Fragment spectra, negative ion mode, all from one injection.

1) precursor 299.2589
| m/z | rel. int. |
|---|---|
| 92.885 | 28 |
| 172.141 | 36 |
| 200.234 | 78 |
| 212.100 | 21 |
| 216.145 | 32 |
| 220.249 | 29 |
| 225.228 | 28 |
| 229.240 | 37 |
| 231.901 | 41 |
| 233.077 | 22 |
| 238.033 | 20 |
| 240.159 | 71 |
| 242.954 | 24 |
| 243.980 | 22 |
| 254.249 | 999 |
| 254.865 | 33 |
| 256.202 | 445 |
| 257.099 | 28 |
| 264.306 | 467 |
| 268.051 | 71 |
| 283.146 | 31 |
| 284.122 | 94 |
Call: Best ion formula, uncertain: C18H35O3-. Much of the strong signal is not assigned to this ion. Retention time: 5965 s. Energy setting: 35.

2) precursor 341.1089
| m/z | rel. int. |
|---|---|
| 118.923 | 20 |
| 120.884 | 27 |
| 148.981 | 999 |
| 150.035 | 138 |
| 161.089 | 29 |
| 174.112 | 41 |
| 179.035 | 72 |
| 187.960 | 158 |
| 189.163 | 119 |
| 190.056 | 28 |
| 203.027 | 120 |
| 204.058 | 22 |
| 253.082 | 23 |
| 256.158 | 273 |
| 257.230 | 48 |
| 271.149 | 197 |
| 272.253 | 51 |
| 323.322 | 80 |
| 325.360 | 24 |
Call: Candidate ion formulas, none certain: C16H22ClN2O2S- (score 0.38, explains 49%). The spectrum may be mixed. Retention time: 5970 s. Energy setting: 35.

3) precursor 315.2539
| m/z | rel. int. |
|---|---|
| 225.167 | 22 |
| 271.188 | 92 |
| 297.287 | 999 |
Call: Best ion formula, uncertain: C18H35O4-. Much of the strong signal is not assigned to this ion. Retention time: 5971 s. Energy setting: 35.

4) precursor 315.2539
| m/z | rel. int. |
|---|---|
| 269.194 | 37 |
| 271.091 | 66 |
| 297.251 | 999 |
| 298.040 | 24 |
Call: Best ion formula, uncertain: C18H35O4-. Much of the strong signal is not assigned to this ion. Retention time: 5977 s. Energy setting: 35.

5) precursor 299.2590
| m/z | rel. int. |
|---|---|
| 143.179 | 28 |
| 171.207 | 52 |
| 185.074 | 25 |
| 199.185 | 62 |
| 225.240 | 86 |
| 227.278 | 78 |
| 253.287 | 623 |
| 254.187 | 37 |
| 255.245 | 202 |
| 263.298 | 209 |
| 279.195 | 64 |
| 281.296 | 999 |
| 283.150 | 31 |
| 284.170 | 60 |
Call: Best ion formula, uncertain: C18H35O3-. Much of the strong signal is not assigned to this ion. Retention time: 5979 s. Energy setting: 35.

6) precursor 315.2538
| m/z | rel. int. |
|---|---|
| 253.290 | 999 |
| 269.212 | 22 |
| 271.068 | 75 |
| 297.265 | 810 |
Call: Best ion formula, uncertain: C18H35O4-. Much of the strong signal is not assigned to this ion. Retention time: 5998 s. Energy setting: 35.

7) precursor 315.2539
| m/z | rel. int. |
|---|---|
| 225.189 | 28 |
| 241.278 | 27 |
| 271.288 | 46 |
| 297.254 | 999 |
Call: Best ion formula, uncertain: C18H35O4-. This scan alone may not settle the call. Much of the strong signal is not assigned to this ion. Retention time: 6001 s. Energy setting: 35.

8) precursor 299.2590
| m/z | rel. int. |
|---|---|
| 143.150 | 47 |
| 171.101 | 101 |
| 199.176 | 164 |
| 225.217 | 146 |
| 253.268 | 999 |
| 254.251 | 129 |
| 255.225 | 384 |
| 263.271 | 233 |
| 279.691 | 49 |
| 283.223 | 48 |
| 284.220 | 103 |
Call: Best ion formula, uncertain: C18H35O3-. Much of the strong signal is not assigned to this ion. Retention time: 6009 s. Energy setting: 35.

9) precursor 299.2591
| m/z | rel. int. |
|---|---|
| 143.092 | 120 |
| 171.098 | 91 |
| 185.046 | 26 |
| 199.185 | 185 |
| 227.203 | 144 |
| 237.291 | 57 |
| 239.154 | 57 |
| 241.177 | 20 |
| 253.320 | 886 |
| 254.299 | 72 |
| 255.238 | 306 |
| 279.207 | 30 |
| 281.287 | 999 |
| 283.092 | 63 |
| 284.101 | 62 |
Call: Best ion formula, uncertain: C18H35O3-. This scan alone may not settle the call. Much of the strong signal is not assigned to this ion. Retention time: 6011 s. Energy setting: 35.

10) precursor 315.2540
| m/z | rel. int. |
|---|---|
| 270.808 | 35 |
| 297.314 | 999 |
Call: Composition C18H35O4-; not identified further. Much of the strong signal is not assigned to this ion. Retention time: 6026 s. Energy setting: 35.

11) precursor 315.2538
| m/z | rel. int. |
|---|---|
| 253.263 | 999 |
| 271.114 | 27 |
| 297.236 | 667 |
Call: Best ion formula, uncertain: C18H35O4-. Much of the strong signal is not assigned to this ion. Retention time: 6028 s. Energy setting: 35.

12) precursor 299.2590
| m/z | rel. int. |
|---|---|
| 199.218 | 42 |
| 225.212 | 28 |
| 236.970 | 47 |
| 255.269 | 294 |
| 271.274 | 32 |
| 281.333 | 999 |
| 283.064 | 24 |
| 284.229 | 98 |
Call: Best ion formula, uncertain: C18H35O3-. This scan alone may not settle the call. Much of the strong signal is not assigned to this ion. Retention time: 6036 s. Energy setting: 35.

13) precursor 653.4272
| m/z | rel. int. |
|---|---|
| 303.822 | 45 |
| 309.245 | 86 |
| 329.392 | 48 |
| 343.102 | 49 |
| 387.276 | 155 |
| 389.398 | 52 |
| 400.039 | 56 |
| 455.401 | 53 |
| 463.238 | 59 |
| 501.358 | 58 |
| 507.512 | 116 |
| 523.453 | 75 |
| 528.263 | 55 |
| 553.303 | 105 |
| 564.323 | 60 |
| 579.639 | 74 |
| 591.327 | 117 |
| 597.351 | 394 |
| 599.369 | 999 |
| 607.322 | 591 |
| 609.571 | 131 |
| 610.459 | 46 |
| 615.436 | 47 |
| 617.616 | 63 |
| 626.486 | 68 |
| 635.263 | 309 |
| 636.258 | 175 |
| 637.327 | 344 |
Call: Best ion formula, uncertain: C36H61O10-. Much of the strong signal is not assigned to this ion. Retention time: 6042 s. Energy setting: 35.

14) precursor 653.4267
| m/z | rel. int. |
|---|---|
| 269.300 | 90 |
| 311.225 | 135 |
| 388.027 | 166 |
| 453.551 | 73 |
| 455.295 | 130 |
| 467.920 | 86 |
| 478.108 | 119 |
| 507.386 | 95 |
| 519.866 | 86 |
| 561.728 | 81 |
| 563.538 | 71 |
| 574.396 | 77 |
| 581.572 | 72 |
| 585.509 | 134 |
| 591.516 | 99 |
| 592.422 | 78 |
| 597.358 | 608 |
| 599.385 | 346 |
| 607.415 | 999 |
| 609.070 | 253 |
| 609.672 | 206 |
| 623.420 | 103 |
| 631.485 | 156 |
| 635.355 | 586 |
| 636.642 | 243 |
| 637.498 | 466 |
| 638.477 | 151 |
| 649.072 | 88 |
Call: Best ion formula, uncertain: C36H61O10-. Much of the strong signal is not assigned to this ion. Retention time: 6046 s. Energy setting: 35.

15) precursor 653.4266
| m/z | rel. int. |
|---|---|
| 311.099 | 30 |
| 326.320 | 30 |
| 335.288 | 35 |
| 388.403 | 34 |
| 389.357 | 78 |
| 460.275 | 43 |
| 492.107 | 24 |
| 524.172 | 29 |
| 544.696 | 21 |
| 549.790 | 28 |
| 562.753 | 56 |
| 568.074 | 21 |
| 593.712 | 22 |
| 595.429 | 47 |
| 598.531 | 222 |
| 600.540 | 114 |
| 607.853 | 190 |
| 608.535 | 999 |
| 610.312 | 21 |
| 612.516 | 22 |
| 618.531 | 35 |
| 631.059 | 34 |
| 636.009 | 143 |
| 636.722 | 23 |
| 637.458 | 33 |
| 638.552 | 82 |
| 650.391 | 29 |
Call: Best ion formula, uncertain: C36H61O10-. Much of the strong signal is not assigned to this ion. Retention time: 6049 s. Energy setting: 35.

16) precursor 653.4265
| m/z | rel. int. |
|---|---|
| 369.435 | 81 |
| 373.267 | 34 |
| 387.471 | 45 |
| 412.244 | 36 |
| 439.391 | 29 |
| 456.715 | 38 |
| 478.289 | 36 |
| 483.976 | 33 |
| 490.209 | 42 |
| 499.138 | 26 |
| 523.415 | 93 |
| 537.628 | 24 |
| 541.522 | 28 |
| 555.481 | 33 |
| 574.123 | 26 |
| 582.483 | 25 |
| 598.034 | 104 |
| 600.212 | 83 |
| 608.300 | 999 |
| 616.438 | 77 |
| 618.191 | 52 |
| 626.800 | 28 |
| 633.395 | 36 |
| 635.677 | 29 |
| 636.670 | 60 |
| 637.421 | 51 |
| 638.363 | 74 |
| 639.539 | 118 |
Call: Best ion formula, uncertain: C36H61O10-. This scan alone may not settle the call. Much of the strong signal is not assigned to this ion. Retention time: 6050 s. Energy setting: 35.

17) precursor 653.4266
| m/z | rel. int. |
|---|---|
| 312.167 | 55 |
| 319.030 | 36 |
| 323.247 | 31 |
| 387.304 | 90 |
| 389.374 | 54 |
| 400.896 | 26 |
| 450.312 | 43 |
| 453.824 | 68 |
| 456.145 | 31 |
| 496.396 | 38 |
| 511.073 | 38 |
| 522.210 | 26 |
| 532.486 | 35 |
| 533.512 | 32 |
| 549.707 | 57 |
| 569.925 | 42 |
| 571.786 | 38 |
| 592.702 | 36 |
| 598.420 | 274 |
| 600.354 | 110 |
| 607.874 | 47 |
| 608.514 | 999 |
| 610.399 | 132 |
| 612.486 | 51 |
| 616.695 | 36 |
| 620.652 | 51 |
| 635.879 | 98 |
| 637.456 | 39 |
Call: Best ion formula, uncertain: C36H61O10-. This scan alone may not settle the call. Much of the strong signal is not assigned to this ion. Retention time: 6052 s. Energy setting: 35.

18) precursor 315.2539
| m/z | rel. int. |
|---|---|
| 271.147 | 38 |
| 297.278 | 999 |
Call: Best ion formula, uncertain: C18H35O4-. Much of the strong signal is not assigned to this ion. Retention time: 6055 s. Energy setting: 35.

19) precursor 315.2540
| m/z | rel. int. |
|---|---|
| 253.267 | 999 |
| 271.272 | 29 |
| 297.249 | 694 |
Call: Best ion formula, uncertain: C18H35O4-. Much of the strong signal is not assigned to this ion. Retention time: 6058 s. Energy setting: 35.

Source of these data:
Listed for the study as a whole: Petroselinum crispum, blank sample
Acquired on: LTQ-FT (Thermo Fisher Scientific)
This injection: tissue: root; treatment: cultivation shelf grown, 34S labeled; cultivar: Paramount; organism: Petroselinum crispum
Project: LC-MS analysis of parsley
